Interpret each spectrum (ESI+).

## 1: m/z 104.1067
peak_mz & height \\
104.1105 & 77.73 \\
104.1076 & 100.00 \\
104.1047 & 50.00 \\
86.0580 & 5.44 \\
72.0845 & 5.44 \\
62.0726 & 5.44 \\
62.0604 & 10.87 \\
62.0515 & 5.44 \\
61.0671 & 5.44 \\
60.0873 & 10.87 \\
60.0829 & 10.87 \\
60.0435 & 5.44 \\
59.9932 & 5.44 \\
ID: Composition C5H14NO+; not identified further. A better scan would help confirm this. tR 3.7 min.

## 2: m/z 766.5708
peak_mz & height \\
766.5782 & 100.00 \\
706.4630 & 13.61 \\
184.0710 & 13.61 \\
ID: Best ion formula, uncertain: C44H81NO7P+. tR 8.7 min.

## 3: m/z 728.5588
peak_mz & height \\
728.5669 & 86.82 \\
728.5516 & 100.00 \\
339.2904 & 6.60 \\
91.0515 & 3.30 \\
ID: Best ion formula, uncertain: C41H79NO7P+. Class: Glycerophospholipids. A better scan would help confirm this. tR 12.4 min.
Peak formulas, by exact mass: m/z 728.5669 precursor; m/z 728.5516 precursor; m/z 339.2904 C21H39O3+

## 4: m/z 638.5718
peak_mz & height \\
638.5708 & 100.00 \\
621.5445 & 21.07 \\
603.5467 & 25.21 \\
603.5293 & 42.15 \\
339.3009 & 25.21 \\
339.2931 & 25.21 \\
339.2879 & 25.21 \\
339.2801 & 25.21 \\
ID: Best ion formula, uncertain: C39H76NO5+. Class: Glycerolipids. tR 13.7 min.
Peak formulas, by exact mass: m/z 638.5708 precursor; m/z 621.5445 C39H73O5+ (loss of NH3); m/z 603.5293 C39H71O4+ (loss of H2O + NH3); m/z 339.2879 C21H39O3+

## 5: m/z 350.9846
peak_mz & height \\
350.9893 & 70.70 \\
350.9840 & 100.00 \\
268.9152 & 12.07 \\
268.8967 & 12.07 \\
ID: Likely inorganic or metal-containing ion. tR 19.9 min.

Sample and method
Source: Homo sapiens
Preparation in this study: Plasma lipid extraction; UPLC (ACQUITY H-Class) coupled to TripleTOF 5600 mass spectrometer.
Sample: clinical group: cervical intraepithelial neoplasia grade 1; material: plasma
Study: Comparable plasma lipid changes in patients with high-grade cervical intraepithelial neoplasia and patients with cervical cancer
Keywords: Cervical cancer, Lipid metabolism
